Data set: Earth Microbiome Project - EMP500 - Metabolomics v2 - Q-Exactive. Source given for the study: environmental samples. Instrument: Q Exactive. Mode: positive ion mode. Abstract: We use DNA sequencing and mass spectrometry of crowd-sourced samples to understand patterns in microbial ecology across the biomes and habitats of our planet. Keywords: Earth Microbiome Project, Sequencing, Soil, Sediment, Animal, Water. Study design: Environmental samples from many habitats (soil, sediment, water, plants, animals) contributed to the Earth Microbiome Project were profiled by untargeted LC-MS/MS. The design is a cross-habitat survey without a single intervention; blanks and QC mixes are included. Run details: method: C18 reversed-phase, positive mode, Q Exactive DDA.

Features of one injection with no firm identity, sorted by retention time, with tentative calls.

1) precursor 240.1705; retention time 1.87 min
60.056	24
60.059	4
79.054	4	C6H7+
86.071	11	C3H8N3+
96.056	9	C4H6N3+
99.930	5
136.087	5	C7H10N3+
138.067	5
145.101	7	C11H13+
180.138	6	C11H18NO+
197.060	6
204.149	6	C12H18N3+
222.160	31	C12H20N3O+
223.996	5
240.171	100	C12H22N3O2+ precursor
Annotation?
Likely CCCn1cnc(CC(CCCN)C(=O)O)c1 (C12H21N3O2, [M+H]+).
Ranked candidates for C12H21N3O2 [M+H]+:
CCCn1cnc(CC(CCCN)C(=O)O)c1: 77%
other: 23%

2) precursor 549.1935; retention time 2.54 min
60.056	6
67.910	4
189.052	33	C9H10NaO3+
311.186	6	C17H27O5+
387.139	31
549.196	100	C25H34NaO12+ precursor
Which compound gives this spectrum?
Best ion formula, uncertain: C25H34NaO12+.

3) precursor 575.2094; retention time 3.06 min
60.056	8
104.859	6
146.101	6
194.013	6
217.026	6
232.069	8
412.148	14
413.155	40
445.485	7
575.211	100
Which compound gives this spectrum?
Best ion formula, uncertain: C27H36NaO12+.

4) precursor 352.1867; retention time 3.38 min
60.056	60
82.065	2
83.049	14	C5H7O+
100.076	4	C5H10NO+
105.033	12	C7H5O+
124.087	2
142.097	23	C6H12N3O+
149.060	100	C9H9O2+
211.096	15	C11H15O4+
Which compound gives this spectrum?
Best ion formula, uncertain: C17H26N3O5+. Class: Benzene and substituted derivatives.

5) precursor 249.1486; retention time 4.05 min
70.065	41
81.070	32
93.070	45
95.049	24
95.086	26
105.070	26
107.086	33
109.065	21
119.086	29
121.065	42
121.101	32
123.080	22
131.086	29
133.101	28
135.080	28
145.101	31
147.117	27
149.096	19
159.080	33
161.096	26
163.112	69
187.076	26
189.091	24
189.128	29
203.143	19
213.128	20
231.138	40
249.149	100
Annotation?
Neutral losses: H2O to 231.138, 2 H2O to 213.128, CH2O2 to 203.143, C2H4O2 to 189.128. Fragments with one fitting formula: 163.112 C11H15O+, 149.096 C10H13O+, 147.117 C11H15+, 145.101 C11H13+, 135.080 C9H11O+, 133.101 C10H13+, 131.086 C10H11+, 123.080 C8H11O+, 121.101 C9H13+, 121.065 C8H9O+, 119.086 C9H11+, 109.065 C7H9O+, 107.086 C8H11+, 105.070 C8H9+, 95.086 C7H11+, 95.049 C6H7O+, 93.070 C7H9+, 81.070 C6H9+, 70.065 C4H8N+. Possible markers: 70.065 (proline immonium).

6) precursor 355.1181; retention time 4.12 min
55.018	15	C3H3O+
55.055	11	C4H7+
60.056	9
79.054	8	C6H7+
81.070	8	C6H9+
83.086	24	C6H11+
93.070	12	C7H9+
97.101	10
107.085	9	C8H11+
111.080	19	C7H11O+
121.028	29	C7H5O2+
125.096	17	C8H13O+
139.076	16	C8H11O2+
157.086	9	C8H13O3+
175.097	28
207.081	9	C15H11O+
235.076	11	C16H11O2+
245.080	32	C14H13O4+
249.091	8	C17H13O2+
252.078	28	C16H12O3+•
263.071	7
267.102	27	C17H15O3+
277.086	9	C18H13O3+
280.073	14	C17H12O4+•
295.097	37	C18H15O4+
323.091	100	C19H15O5+
327.122	9	C19H19O5+
355.117	40	C20H19O6+ precursor
Identity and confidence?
Ion C20H19O6+, likely [M+H]+ of C20H18O6; structure open.

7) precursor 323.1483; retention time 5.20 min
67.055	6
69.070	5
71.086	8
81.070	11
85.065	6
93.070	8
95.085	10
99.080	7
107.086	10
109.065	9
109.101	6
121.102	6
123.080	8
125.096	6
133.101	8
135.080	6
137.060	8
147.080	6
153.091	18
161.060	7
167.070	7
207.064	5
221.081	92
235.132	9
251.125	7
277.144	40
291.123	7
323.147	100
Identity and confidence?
Neutral losses: CH2O2 to 277.144. Tentative formulas, best first: C17H23O6+, score 0.87. The first would be C17H22O6 as [M+H]+. Under C17H23O6+: main product ions: 291.123 C16H19O5+, 277.144 C16H21O4+, 235.132 C14H19O3+, 221.081 C12H13O4+, 207.064 C11H11O4+, 167.070 C9H11O3+, 161.060 C10H9O2+, 153.091 C9H13O2+, 147.080 C10H11O+, 137.060 C8H9O2+, 135.080 C9H11O+, 133.101 C10H13+, 125.096 C8H13O+, 123.080 C8H11O+, 121.102 C9H13+, 109.101 C8H13+, 109.065 C7H9O+, 107.086 C8H11+, 99.080 C6H11O+, 95.085 C7H11+, 93.070 C7H9+, 85.065 C5H9O+, 81.070 C6H9+, 71.086 C5H11+, 69.070 C5H9+, 67.055 C5H7+.

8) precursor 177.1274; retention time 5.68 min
67.055	6	C5H7+
69.070	5	C5H9+
79.054	11	C6H7+
81.070	15	C6H9+
89.038	4	C7H5+
91.054	23	C7H7+
93.070	23	C7H9+
95.049	3	C6H7O+
95.085	9	C7H11+
105.070	7	C8H9+
107.049	3	C7H7O+
107.085	18	C8H11+
117.033	20
117.070	9	C9H9+
119.085	6	C9H11+
121.065	6	C8H9O+
121.101	23	C9H13+
131.085	12	C10H11+
133.101	13	C10H13+
135.080	5	C9H11O+
135.117	8	C10H15+
145.028	47
149.060	11
149.096	5	C10H13O+
149.133	10	C11H17+
159.080	3
159.117	24	C12H15+
177.127	100	C12H17O+ precursor
Identity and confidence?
Composition C12H17O+; not identified further.

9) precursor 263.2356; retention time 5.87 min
57.070	18	C4H9+
67.055	28	C5H7+
69.070	15	C5H9+
71.086	12	C5H11+
79.054	9	C6H7+
81.070	56	C6H9+
83.086	12	C6H11+
91.054	11	C7H7+
93.070	19	C7H9+
95.049	7	C6H7O+
95.085	61	C7H11+
97.065	8	C6H9O+
105.070	14	C8H9+
107.085	20	C8H11+
109.101	37	C8H13+
119.085	20	C9H11+
121.101	24	C9H13+
123.117	17	C9H15+
133.101	33	C10H13+
135.117	21	C10H15+
137.133	9	C10H17+
147.117	23	C11H15+
149.132	16	C11H17+
161.133	21	C12H17+
163.148	12	C12H19+
175.148	12	C13H19+
245.226	64	C18H29+
263.237	100	C18H31O+ precursor
Annotation?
Composition C18H31O+; not identified further.

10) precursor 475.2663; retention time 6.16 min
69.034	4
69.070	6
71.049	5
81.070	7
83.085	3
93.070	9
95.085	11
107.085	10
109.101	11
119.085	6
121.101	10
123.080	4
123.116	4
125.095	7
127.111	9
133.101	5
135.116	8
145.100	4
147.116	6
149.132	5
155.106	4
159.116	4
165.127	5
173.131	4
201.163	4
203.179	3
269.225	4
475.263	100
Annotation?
Fragments with one fitting formula: 165.127 C11H17O+, 149.132 C11H17+, 147.116 C11H15+, 135.116 C10H15+, 133.101 C10H13+, 123.116 C9H15+, 123.080 C8H11O+, 121.101 C9H13+, 119.085 C9H11+, 109.101 C8H13+, 107.085 C8H11+, 95.085 C7H11+, 93.070 C7H9+, 83.085 C6H11+, 81.070 C6H9+, 71.049 C4H7O+, 69.070 C5H9+, 69.034 C4H5O+. Tentative formulas, best first: C25H40NaO7+, score 0.21.

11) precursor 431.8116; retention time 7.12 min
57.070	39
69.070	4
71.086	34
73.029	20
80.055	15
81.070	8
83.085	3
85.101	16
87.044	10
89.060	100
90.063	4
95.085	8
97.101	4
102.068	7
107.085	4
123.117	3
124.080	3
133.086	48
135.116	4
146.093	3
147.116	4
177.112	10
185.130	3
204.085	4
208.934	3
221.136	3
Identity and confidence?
Fragments with one fitting formula: 133.086 C6H13O3+, 95.085 C7H11+, 89.060 C4H9O2+, 87.044 C4H7O2+, 85.101 C6H13+, 81.070 C6H9+, 73.029 C3H5O2+, 71.086 C5H11+, 57.070 C4H9+. Possible markers: 133.086 (polyethylene glycol unit), 89.060 (polyethylene glycol unit).

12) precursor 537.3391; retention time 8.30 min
55.054	3	C4H7+
57.070	47	C4H9+
67.054	3	C5H7+
81.070	2	C6H9+
83.085	3	C6H11+
89.059	3
90.976	2
97.101	8	C7H13+
107.085	4	C8H11+
109.101	12	C8H13+
125.096	12	C8H13O+
127.112	30	C8H15O+
189.112	11	C9H17O4+
193.083	3	C9H14NaO3+
207.135	4	C11H20NaO2+
211.094	49	C9H16NaO4+
227.128	9	C12H19O4+
249.108	5
281.292	2
282.279	10
299.301	2
327.253	18	C19H35O4+
343.221	3
349.233	6
371.240	6	C18H36NaO6+
393.225	36	C20H34NaO6+
401.300	23
537.337	100	C28H50NaO8+ precursor
Identity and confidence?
Best ion formula, uncertain: C28H50NaO8+.

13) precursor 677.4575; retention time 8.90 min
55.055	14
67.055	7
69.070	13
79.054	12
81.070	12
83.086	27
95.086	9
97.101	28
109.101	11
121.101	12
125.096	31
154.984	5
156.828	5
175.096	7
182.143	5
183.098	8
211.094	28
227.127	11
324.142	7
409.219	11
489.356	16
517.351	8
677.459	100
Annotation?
Fragments with one fitting formula: 125.096 C8H13O+, 121.101 C9H13+, 109.101 C8H13+, 97.101 C7H13+, 95.086 C7H11+, 83.086 C6H11+, 81.070 C6H9+, 79.054 C6H7+, 69.070 C5H9+, 67.055 C5H7+, 55.055 C4H7+. Tentative formulas, best first: C37H66NaO9+, score 0.09.

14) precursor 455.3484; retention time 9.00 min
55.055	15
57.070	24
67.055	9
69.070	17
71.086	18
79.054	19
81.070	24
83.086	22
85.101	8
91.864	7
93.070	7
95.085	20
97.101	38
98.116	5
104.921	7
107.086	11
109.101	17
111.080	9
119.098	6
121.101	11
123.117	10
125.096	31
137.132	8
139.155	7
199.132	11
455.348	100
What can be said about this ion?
Fragments with one fitting formula: 137.132 C10H17+, 125.096 C8H13O+, 123.117 C9H15+, 121.101 C9H13+, 111.080 C7H11O+, 109.101 C8H13+, 107.086 C8H11+, 97.101 C7H13+, 95.085 C7H11+, 93.070 C7H9+, 85.101 C6H13+, 83.086 C6H11+, 81.070 C6H9+, 79.054 C6H7+, 71.086 C5H11+, 69.070 C5H9+, 57.070 C4H9+. Tentative formulas, best first: C25H47N2O5+, score 0.30.

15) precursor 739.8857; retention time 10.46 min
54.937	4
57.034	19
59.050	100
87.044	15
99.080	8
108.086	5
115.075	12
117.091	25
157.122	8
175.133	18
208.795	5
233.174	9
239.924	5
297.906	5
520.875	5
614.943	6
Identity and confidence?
Fragments with one fitting formula: 157.122 C9H17O2+, 117.091 C6H13O2+, 115.075 C6H11O2+, 99.080 C6H11O+, 87.044 C4H7O2+, 59.050 C3H7O+, 57.034 C3H5O+.

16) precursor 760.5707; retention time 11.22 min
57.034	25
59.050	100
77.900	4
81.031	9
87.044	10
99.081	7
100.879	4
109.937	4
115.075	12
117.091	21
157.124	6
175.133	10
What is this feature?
Fragments with one fitting formula: 117.091 C6H13O2+, 115.075 C6H11O2+, 99.081 C6H11O+, 87.044 C4H7O2+, 59.050 C3H7O+, 57.034 C3H5O+.
